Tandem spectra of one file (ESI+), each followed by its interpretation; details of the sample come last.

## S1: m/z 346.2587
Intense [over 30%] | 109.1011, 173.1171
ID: Best ion formula, uncertain: C18H36NO5+. This scan alone may not settle the call. Confidence 0.87.
Candidates for C18H32O5 [M+NH4]+, with the chance of each: 13-F1t-PhytoP, CCCCCC(O)C=CC1C(O)CC(O)C1CCCCC(=O)O, p=30%; 9-epi-9-F1t-PhytoP, CCC1C(O)CC(O)C1C=CC(O)CCCCCCCC(=O)O, p=7%; 16-epi-16-F1t-PhytoP, CCC(O)C=CC1C(O)CC(O)C1CCCCCCCC(=O)O, p=5%; 6(A)-F1t-PhytoP, CCCCCC1C(O)CC(O)C1C=CC(O)CCCCC(=O)O, p=4%; other, p=54%

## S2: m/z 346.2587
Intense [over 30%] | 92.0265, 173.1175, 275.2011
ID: Best ion formula, uncertain: C18H36NO5+. Confidence 0.89.
Candidates for C18H32O5 [M+NH4]+, with the chance of each: 13-F1t-PhytoP, CCCCCC(O)C=CC1C(O)CC(O)C1CCCCC(=O)O, p=30%; 9-epi-9-F1t-PhytoP, CCC1C(O)CC(O)C1C=CC(O)CCCCCCCC(=O)O, p=9%; 16-epi-16-F1t-PhytoP, CCC(O)C=CC1C(O)CC(O)C1CCCCCCCC(=O)O, p=6%; 6(A)-F1t-PhytoP, CCCCCC1C(O)CC(O)C1C=CC(O)CCCCC(=O)O, p=5%; other, p=50%

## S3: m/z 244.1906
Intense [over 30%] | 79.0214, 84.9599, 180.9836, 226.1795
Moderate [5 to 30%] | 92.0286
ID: Precursor loses H2O to 226.1795. Composition C13H26NO3+; not identified further. Some main peaks are unassigned, so the spectrum may be mixed.

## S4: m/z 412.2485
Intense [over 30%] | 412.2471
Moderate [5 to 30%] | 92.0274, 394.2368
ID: Best ion formula, uncertain: C25H34NO4+. Confidence 0.54.

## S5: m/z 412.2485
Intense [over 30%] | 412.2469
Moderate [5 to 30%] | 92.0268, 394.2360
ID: Best ion formula, uncertain: C25H34NO4+.

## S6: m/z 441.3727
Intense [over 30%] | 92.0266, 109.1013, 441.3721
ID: Composition C30H49O2+; not identified further. This scan alone may not settle the call. Confidence 0.97.
Candidates for C30H48O2 [M+H]+, with the chance of each: Ganodermadiol, CC(=CCCC(C)C1CCC2(C)C3=CCC4C(C)(CCC(O)C4(C)C)C3=CCC12C)CO, p=21%; CC(C)=CCCC(C)C1CC(O)C2(C)C3=CCC4C(C)(CCC(O)C4(C)C)C3=CCC12C, p=5%; other, p=74%

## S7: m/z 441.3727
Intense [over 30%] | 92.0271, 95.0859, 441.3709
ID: Composition C30H49O2+; not identified further. This scan alone may not settle the call.

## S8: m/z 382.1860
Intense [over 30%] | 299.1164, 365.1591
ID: Precursor loses NH3 to 365.1591. Likely formula C19H24O7 ([M+NH4]+, ion C19H28NO7+). This scan alone may not settle the call. Confidence 0.92.

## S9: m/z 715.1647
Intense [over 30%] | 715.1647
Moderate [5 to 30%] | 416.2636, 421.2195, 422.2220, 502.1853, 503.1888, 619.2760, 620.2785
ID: Best ion formula, uncertain: C37H31O15+. This scan alone may not settle the call.

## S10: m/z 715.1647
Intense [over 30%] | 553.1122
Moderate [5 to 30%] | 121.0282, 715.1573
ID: Precursor loses C6H10O5 to 553.1122. Best ion formula, uncertain: C37H31O15+. Confidence 0.81.
Candidates for C37H30O15 [M+H]+, with the chance of each: O=C1C=C(c2ccc(O)c(O)c2)Cc2c1c(O)cc(OC1OC(CO)C(O)C(O)C1O)c2-c1c(-c2ccc(O)cc2)oc2cc(O)cc(O)c2c1=O, p=13%; other, p=87%

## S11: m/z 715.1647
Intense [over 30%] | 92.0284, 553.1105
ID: Best ion formula, uncertain: C37H31O15+. This scan alone may not settle the call.

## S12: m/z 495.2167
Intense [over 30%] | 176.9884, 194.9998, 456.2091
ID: Composition C32H31O5+; not identified further. Possibly formed in the source. Some main peaks are unassigned, so the spectrum may be mixed.

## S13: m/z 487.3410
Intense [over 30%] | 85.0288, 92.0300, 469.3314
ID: Precursor loses H2O to 469.3314. Composition C30H47O5+; not identified further. Possibly formed in the source. Confidence 1.00.

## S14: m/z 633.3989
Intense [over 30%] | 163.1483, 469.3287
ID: Composition C36H57O9+; not identified further. This scan alone may not settle the call.

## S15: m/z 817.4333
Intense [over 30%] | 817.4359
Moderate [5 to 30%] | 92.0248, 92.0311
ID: Composition C42H66NaO14+; not identified further. This scan alone may not settle the call.

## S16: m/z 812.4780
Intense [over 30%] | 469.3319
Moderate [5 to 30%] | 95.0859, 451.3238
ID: Likely formula C42H66O14 ([M+NH4]+, ion C42H70NO14+). Likely class: Prenol lipids. Confidence 0.88.
Candidates for C42H66O14 [M+NH4]+, with the chance of each: CC1CCC2(C(=O)OC3OC(CO)C(O)C(O)C3O)CCC3(C(=O)O)C(=CCC4C5(C)CCC(OC6OC(C)C(O)C(O)C6O)C(C)(C)C5CCC43C)C2C1C, p=12%; CC1CCC2(C(=O)O)CCC3(C(=O)OC4OC(CO)C(O)C(O)C4O)C(=CCC4C5(C)CCC(OC6OC(C)C(O)C(O)C6O)C(C)(C)C5CCC43C)C2C1C, p=6%; CC1OC(OC2CCC3(C)C(CCC4(C)C3CC=C3C5CC(C)(C)CCC5(C(=O)OC5OC(CO)C(O)C(O)C5O)CCC34C(=O)O)C2(C)C)C(O)C(O)C1O, p=6%; other, p=76%

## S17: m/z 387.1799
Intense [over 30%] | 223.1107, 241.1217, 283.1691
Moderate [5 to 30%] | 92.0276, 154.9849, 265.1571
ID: Precursor loses C6H10O4 to 241.1217. Best ion formula, uncertain: C22H27O6+. Confidence 0.71.

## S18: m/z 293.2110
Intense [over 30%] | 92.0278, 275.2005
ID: Precursor loses H2O to 275.2005. Best ion formula, uncertain: C18H29O3+. This scan alone may not settle the call. Confidence 0.89.

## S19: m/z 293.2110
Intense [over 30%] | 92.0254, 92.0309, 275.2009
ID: Precursor loses H2O to 275.2009. Composition C18H29O3+; not identified further. Confidence 0.91.

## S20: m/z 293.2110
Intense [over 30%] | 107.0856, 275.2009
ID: Precursor loses H2O to 275.2009. Best ion formula, uncertain: C18H29O3+. This scan alone may not settle the call. Confidence 0.89.

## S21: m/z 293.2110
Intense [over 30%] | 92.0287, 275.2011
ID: Precursor loses H2O to 275.2011. Best ion formula, uncertain: C18H29O3+. This scan alone may not settle the call. Some main peaks are unassigned, so the spectrum may be mixed.

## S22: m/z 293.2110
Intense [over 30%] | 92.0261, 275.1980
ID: Best ion formula, uncertain: C18H29O3+. This scan alone may not settle the call.

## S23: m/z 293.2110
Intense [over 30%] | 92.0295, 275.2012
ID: Precursor loses H2O to 275.2012. Best ion formula, uncertain: C18H29O3+. This scan alone may not settle the call. Confidence 0.89.

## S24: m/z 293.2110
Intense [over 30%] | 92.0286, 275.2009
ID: Precursor loses H2O to 275.2009. Best ion formula, uncertain: C18H29O3+. This scan alone may not settle the call. Confidence 0.89.

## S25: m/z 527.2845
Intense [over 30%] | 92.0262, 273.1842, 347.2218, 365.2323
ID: Precursor loses C6H10O5 to 365.2323, C6H12O6 to 347.2218. Best ion formula, uncertain: C27H43O10+. Confidence 0.73.

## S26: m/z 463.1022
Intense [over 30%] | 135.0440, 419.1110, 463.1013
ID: Best ion formula, uncertain: C25H19O9+.

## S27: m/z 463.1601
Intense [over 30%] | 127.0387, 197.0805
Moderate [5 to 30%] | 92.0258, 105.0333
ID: Best ion formula, uncertain: C23H27O10+. Confidence 0.65.

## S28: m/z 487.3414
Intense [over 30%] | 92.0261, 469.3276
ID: Likely formula C30H46O5 ([M+H]+, ion C30H47O5+).

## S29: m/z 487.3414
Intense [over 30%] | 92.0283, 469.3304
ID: Precursor loses H2O to 469.3304. Likely formula C30H46O5 ([M+H]+, ion C30H47O5+). Some main peaks are unassigned, so the spectrum may be mixed.

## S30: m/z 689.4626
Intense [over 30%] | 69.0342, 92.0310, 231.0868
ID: Best ion formula, uncertain: C40H65O9+. This scan alone may not settle the call. Confidence 0.82.
